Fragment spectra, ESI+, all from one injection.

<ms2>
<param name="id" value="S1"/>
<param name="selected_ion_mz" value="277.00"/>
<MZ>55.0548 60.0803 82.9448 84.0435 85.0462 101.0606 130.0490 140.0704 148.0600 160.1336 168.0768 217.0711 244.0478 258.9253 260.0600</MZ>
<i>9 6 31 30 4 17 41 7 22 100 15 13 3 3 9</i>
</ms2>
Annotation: Likely inorganic or metal-containing ion. This scan alone may not settle the call. Retention time: 72 s.

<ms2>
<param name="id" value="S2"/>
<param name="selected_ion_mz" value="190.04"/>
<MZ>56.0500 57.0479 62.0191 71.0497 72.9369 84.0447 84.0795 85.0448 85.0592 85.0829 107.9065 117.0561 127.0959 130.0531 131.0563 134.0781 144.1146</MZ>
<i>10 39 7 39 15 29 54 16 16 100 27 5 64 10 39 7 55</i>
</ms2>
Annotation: Likely inorganic or metal-containing ion. This scan alone may not settle the call. Retention time: 70 s.

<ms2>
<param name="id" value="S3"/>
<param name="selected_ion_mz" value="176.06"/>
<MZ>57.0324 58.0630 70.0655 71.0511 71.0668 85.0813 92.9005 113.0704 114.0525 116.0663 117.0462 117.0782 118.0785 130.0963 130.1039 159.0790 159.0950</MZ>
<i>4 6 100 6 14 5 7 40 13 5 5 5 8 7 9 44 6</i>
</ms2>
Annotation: Likely inorganic or metal-containing ion. This scan alone may not settle the call. Retention time: 70 s.

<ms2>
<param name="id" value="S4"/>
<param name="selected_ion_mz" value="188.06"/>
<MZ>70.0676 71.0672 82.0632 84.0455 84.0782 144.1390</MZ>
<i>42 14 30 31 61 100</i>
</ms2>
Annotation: Likely inorganic or metal-containing ion. This scan alone may not settle the call. Retention time: 70 s.

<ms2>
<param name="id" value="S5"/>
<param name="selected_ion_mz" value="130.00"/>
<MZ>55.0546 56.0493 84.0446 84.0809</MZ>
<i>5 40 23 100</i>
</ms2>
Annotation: Likely inorganic or metal-containing ion. This scan alone may not settle the call. Retention time: 72 s.

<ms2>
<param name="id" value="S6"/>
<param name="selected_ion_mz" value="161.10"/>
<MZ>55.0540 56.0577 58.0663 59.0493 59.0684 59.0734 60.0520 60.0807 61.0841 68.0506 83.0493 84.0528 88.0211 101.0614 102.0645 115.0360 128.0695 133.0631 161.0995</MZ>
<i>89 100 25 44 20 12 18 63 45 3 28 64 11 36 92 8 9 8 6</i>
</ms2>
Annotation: Likely inorganic or metal-containing ion. This scan alone may not settle the call. Retention time: 71 s.

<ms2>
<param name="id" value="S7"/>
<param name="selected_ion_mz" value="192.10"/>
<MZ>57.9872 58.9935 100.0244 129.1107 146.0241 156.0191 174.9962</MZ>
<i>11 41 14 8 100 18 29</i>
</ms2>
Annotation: Likely inorganic or metal-containing ion. This scan alone may not settle the call. Retention time: 71 s.

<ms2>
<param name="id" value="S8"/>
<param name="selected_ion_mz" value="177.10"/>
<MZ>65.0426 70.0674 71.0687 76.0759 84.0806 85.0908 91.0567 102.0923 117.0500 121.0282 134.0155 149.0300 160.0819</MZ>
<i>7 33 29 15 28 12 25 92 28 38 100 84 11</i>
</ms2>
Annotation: Likely inorganic or metal-containing ion. This scan alone may not settle the call. Retention time: 71 s.

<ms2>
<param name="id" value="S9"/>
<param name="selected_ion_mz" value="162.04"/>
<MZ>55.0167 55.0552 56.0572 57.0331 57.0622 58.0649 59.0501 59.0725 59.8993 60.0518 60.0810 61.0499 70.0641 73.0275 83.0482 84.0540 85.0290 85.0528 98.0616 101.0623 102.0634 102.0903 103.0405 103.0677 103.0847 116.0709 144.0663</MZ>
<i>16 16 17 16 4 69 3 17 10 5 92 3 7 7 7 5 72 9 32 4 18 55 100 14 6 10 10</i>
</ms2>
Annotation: Small ions: 58.0649 C3H8N+, 57.0331 C3H5O+. Retention time: 70 s.

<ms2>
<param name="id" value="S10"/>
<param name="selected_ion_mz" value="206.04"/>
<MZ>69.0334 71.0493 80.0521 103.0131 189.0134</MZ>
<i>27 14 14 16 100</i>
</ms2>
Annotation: Likely inorganic or metal-containing ion. This scan alone may not settle the call. Retention time: 71 s.

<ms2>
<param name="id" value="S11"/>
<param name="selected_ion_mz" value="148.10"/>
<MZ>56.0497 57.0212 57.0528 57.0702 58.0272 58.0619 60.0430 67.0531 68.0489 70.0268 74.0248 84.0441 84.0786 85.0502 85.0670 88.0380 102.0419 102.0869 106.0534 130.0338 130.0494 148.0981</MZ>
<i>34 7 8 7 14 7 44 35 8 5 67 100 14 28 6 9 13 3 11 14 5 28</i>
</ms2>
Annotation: Likely inorganic or metal-containing ion. This scan alone may not settle the call. Retention time: 71 s.

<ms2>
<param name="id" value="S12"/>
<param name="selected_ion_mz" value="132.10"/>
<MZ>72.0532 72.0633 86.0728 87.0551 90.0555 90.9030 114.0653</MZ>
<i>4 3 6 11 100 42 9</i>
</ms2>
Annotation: Small ions: 87.0551 C3H7N2O+. Retention time: 71 s.

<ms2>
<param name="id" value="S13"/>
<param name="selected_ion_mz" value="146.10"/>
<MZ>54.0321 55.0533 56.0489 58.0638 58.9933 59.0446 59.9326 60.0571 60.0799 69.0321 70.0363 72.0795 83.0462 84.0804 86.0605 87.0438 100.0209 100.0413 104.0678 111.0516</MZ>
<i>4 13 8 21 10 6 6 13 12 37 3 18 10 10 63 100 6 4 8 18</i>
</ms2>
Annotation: Likely inorganic or metal-containing ion. This scan alone may not settle the call. Retention time: 71 s.

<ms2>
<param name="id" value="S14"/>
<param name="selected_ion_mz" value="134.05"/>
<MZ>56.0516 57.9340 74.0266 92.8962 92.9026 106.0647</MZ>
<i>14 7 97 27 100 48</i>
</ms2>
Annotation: Likely inorganic or metal-containing ion. This scan alone may not settle the call. Retention time: 71 s.

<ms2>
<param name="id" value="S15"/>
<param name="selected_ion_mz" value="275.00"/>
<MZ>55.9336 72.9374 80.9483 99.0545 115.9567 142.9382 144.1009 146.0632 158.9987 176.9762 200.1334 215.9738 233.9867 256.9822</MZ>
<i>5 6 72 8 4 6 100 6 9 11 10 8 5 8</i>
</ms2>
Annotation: Likely inorganic or metal-containing ion. This scan alone may not settle the call. Retention time: 70 s.

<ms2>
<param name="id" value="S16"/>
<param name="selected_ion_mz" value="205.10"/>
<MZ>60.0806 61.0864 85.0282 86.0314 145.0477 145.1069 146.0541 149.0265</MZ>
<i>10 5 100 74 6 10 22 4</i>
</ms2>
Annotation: Likely inorganic or metal-containing ion. This scan alone may not settle the call. Retention time: 72 s.

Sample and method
Sample origin: Mus musculus
Mass spectrometer: ABI Sciex 5600 TripleTOF
Treatment: none (chow diet)
Genotype: wild type
Material: serum
Run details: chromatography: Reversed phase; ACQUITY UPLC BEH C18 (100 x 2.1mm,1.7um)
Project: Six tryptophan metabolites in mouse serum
